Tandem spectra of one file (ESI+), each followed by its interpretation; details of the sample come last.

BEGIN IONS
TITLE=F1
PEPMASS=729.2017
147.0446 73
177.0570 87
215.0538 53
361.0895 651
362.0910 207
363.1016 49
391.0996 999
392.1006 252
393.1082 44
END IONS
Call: Ion formula probably C33H38NaO17+. RT = 207 s.
Fragment ions: 393.1082 = C24H18NaO4+; 363.1016 = C25H15O3+; 215.0538 = C9H11O6+; 147.0446 = C9H7O2+

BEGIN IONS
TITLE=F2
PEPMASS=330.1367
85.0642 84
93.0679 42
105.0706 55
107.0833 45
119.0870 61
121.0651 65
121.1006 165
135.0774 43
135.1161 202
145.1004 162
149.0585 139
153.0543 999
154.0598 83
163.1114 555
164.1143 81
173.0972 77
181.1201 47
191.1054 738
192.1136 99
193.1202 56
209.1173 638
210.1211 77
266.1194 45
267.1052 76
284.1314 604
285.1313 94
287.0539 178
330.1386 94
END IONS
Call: Likely formula C15H23NO5S ([M+H]+, ion C15H24NO5S+). Likely class: Carboxylic acids and derivatives. RT = 229 s.
Fragment ions: 330.1386 = C15H24NO5S+ precursor; 284.1314 = C14H22NO3S+; 267.1052 = C14H19O3S+; 266.1194 = C14H20NO2S+; 209.1173 = C12H17O3+; 191.1054 = C12H15O2+; 163.1114 = C11H15O+; 153.0543 = C8H9O3+; 149.0585 = C9H9O2+; 145.1004 = C11H13+; 135.1161 = C10H15+; 121.1006 = C9H13+; 121.0651 = C8H9O+; 85.0642 = C5H9O+

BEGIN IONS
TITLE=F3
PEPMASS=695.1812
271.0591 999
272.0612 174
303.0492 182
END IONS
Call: Ion formula probably C31H35O18+. RT = 251 s.
Structure candidates, most likely first: Pelargonidin 3-(6''-succinylglucoside)-5-glucoside, O=C(O)CCC(=O)OCC1OC(Oc2cc3c(OC4OC(CO)C(O)C(O)C4O)cc(O)cc3[o+]c2-c2ccc(O)cc2)C(O)C(O)C1O as [M]+, p=0.16; O=C(O)CCC(=O)OCC1OC(Oc2cc3c(OC4OC(CO)C(O)C(O)C4O)cc(=O)cc-3oc2-c2ccc(O)cc2)C(O)C(O)C1O as [M+H]+, p=0.09; none of these, p=0.75
Fragment ions: 303.0492 = C15H11O7+; 271.0591 = C15H11O5+

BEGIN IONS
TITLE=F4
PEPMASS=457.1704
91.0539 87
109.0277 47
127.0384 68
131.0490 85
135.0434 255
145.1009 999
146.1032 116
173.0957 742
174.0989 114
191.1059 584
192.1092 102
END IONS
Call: Ion formula probably C21H29O11+. RT = 263 s.
Fragment ions: 191.1059 = C12H15O2+; 173.0957 = C12H13O+; 145.1009 = C11H13+; 135.0434 = C8H7O2+; 131.0490 = C9H7O+; 127.0384 = C6H7O3+; 109.0277 = C6H5O2+; 91.0539 = C7H7+

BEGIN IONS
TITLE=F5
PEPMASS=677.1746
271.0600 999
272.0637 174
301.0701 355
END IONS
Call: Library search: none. Ranked ion formulas (unconfirmed): C35H30N2NaO11+ (score 0.09, explains 100%). RT = 269 s

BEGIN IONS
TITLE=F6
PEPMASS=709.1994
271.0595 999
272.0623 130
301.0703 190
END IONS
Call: Ion formula probably C32H37O18+. RT = 274 s.
Fragment ions: 301.0703 = C16H13O6+; 271.0595 = C15H11O5+

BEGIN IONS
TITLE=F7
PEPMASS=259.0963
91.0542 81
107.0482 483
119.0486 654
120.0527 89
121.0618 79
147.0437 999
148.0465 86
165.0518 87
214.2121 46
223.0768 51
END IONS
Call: [M+H]+ of C15H14O4, probably Lunularic acid, O=C(O)c1c(O)cccc1CCc1ccc(O)cc1. Likely class: Stilbenes. RT = 309 s.
Structure candidates for C15H14O4 [M+H]+, most likely first: Lunularic acid, O=C(O)c1c(O)cccc1CCc1ccc(O)cc1, p=0.73; none of these, p=0.27
Fragment ions: 147.0437 = C9H7O2+; 119.0486 = C8H7O+; 107.0482 = C7H7O+ hydroxybenzyl; 91.0542 = C7H7+ benzyl/tropylium

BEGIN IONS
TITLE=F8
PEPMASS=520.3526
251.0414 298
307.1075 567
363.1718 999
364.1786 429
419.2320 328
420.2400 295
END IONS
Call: Tentatively bis(2,4-ditert-butylphenyl) ethyl phosphate, CCOP(=O)(Oc1ccc(C(C)(C)C)cc1C(C)(C)C)Oc1ccc(C(C)(C)C)cc1C(C)(C)C (C30H47O4P, [M+NH4]+). RT = 496 s.
Structure candidates for C30H47O4P [M+NH4]+, most likely first: bis(2,4-ditert-butylphenyl) ethyl phosphate, CCOP(=O)(Oc1ccc(C(C)(C)C)cc1C(C)(C)C)Oc1ccc(C(C)(C)C)cc1C(C)(C)C, p=0.66; none of these, p=0.34
Fragment ions: 420.2400 = C24H37O4P+•; 419.2320 = C24H36O4P+; 364.1786 = C20H29O4P+•; 363.1718 = C20H28O4P+; 307.1075 = C16H20O4P+

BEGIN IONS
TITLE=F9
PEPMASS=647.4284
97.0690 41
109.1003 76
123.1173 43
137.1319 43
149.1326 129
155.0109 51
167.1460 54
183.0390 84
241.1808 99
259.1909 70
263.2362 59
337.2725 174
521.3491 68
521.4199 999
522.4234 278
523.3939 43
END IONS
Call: Likely formula C34H63O9P ([M+H]+, ion C34H64O9P+). RT = 540 s.
Structure candidates for C34H63O9P [M+H]+, most likely first: CCCCCC=CCC=CCCCCCCCC(=O)OC(COC(=O)CCCCCCCCCCO)COP(=O)(O)OCC (in silico), p=0.11; CCCCCC=CCC=CCCCCCCCC(=O)OCC(COP(=O)(O)OCC)OC(=O)CCCCCCCCCCO (in silico), p=0.05; none of these, p=0.84
Fragment ions: 521.4199 = C32H57O5+; 337.2725 = C21H37O3+; 263.2362 = C18H31O+; 259.1909 = C14H27O4+; 155.0109 = C3H8O5P+; 149.1326 = C11H17+; 137.1319 = C10H17+; 123.1173 = C9H15+; 109.1003 = C8H13+

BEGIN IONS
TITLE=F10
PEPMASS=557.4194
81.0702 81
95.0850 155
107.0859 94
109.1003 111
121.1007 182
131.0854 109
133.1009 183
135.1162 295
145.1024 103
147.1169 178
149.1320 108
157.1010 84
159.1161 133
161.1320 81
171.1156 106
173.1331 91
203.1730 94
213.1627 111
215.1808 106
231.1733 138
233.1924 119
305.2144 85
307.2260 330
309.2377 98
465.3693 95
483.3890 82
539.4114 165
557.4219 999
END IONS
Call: Ion formula probably C35H57O5+. RT = 560 s.
Fragment ions: 557.4219 = C35H57O5+ precursor; 539.4114 = C35H55O4+; 465.3693 = C32H49O2+; 307.2260 = C19H31O3+; 231.1733 = C16H23O+; 213.1627 = C16H21+; 171.1156 = C13H15+; 161.1320 = C12H17+; 159.1161 = C12H15+; 157.1010 = C12H13+; 149.1320 = C11H17+; 147.1169 = C11H15+; 135.1162 = C10H15+; 133.1009 = C10H13+; 131.0854 = C10H11+; 121.1007 = C9H13+; 109.1003 = C8H13+; 107.0859 = C8H11+; 95.0850 = C7H11+; 81.0702 = C6H9+

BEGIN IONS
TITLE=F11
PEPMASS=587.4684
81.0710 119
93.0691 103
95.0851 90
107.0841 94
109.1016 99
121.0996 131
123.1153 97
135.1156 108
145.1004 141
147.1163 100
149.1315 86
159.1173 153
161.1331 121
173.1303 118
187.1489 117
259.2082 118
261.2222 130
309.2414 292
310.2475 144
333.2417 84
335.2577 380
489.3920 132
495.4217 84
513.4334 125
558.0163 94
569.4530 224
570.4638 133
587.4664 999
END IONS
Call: Ion formula probably C37H63O5+. RT = 569 s.
Fragment ions: 587.4664 = C37H63O5+ precursor; 570.4638 = C37H62O4+•; 569.4530 = C37H61O4+; 489.3920 = C31H53O4+; 335.2577 = C21H35O3+; 333.2417 = C21H33O3+; 309.2414 = C19H33O3+; 261.2222 = C18H29O+; 161.1331 = C12H17+; 159.1173 = C12H15+; 149.1315 = C11H17+; 147.1163 = C11H15+; 145.1004 = C11H13+; 135.1156 = C10H15+; 109.1016 = C8H13+; 95.0851 = C7H11+; 93.0691 = C7H9+

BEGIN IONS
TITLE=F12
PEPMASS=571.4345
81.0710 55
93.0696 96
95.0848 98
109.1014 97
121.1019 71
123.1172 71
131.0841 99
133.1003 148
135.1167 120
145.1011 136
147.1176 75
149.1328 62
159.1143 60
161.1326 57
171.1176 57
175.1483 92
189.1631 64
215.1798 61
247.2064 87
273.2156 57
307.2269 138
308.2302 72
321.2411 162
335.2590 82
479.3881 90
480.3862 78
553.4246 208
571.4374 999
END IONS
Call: Ion formula probably C36H59O5+. RT = 572 s.
Fragment ions: 571.4374 = C36H59O5+ precursor; 553.4246 = C36H57O4+; 479.3881 = C33H51O2+; 335.2590 = C21H35O3+; 321.2411 = C20H33O3+; 307.2269 = C19H31O3+; 247.2064 = C17H27O+; 215.1798 = C16H23+; 189.1631 = C14H21+; 175.1483 = C13H19+; 161.1326 = C12H17+; 149.1328 = C11H17+; 145.1011 = C11H13+; 135.1167 = C10H15+; 133.1003 = C10H13+; 123.1172 = C9H15+; 109.1014 = C8H13+; 95.0848 = C7H11+; 93.0696 = C7H9+

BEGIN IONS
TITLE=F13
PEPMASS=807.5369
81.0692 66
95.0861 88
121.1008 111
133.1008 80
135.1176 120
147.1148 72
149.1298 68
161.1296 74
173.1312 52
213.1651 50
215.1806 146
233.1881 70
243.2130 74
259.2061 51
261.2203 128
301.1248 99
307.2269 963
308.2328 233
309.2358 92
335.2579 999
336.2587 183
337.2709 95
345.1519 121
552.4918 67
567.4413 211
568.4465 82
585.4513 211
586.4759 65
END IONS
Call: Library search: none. Formula: undetermined. By mass alone: 133.1008 C10H13+, 121.1008 C9H13+, 95.0861 C7H11+, 81.0692 C6H9+. RT = 587 s

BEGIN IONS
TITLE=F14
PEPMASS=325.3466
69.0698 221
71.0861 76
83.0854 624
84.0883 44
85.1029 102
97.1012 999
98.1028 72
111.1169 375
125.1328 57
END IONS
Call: A weak lead: FOH 22:1, C22H44O, [M+H]+. RT = 601 s.
Fragment ions: 125.1328 = C9H17+; 111.1169 = C8H15+; 97.1012 = C7H13+; 83.0854 = C6H11+; 71.0861 = C5H11+; 69.0698 = C5H9+

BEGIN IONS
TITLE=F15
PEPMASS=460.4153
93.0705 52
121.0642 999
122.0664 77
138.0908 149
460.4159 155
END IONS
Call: Likely N-Docosanoyltyramine, CCCCCCCCCCCCCCCCCCCCCC(=O)NCCc1ccc(O)cc1 or a close isomer (C30H53NO2, [M+H]+). Likely class: Phenols. RT = 616 s.
Structure candidates for C30H53NO2 [M+H]+, most likely first: N-Docosanoyltyramine, CCCCCCCCCCCCCCCCCCCCCC(=O)NCCc1ccc(O)cc1, p=0.50; none of these, p=0.50
Fragment ions: 460.4159 = C30H54NO2+ precursor; 138.0908 = C8H12NO+; 121.0642 = C8H9O+; 93.0705 = C7H9+

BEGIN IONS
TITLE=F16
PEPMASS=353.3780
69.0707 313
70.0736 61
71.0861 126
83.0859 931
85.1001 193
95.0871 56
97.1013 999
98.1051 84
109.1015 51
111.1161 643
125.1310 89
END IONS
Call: Likely formula C24H48O ([M+H]+, ion C24H49O+). Likely class: Fatty Acyls. RT = 639 s.
Fragment ions: 111.1161 = C8H15+; 109.1015 = C8H13+; 97.1013 = C7H13+; 85.1001 = C6H13+; 83.0859 = C6H11+; 71.0861 = C5H11+; 69.0707 = C5H9+

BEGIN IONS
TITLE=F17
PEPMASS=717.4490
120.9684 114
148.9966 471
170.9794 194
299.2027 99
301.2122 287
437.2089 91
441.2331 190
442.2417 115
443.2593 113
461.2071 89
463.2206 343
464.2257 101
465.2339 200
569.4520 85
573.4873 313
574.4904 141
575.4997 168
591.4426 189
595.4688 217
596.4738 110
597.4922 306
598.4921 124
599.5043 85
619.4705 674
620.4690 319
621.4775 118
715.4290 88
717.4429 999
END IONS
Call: Likely formula C39H67O8P ([M+Na]+, ion C39H67NaO8P+). Likely class: Glycerophospholipids. RT = 785 s.
Structure candidates for C39H67O8P [M+Na]+, most likely first: CCC=CCC=CCC=CCCCCCCCC(=O)OC(COC(=O)CCCCCCCC=CCC=CCCC)COP(=O)(O)OCC, p=0.17; none of these, p=0.83
Fragment ions: 717.4429 = C39H67NaO8P+ precursor; 619.4705 = C39H64NaO4+; 598.4921 = C37H67NaO4+•; 596.4738 = C37H65NaO4+•; 595.4688 = C37H64NaO4+; 575.4997 = C37H67O4+; 465.2339 = C23H39NaO6P+; 461.2071 = C23H35NaO6P+; 437.2089 = C23H34O6P+; 301.2122 = C18H30NaO2+; 148.9966 = C2H7NaO4P+; 120.9684 = C2H2O4P+

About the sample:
Source given for the study: food metagenome
Instrument: maXis
Preparation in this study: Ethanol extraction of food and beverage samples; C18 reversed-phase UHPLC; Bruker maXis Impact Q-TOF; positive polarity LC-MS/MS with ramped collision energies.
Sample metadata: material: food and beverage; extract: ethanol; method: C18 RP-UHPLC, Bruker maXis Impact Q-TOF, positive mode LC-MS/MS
Title: Global Foodomics dataset 3500
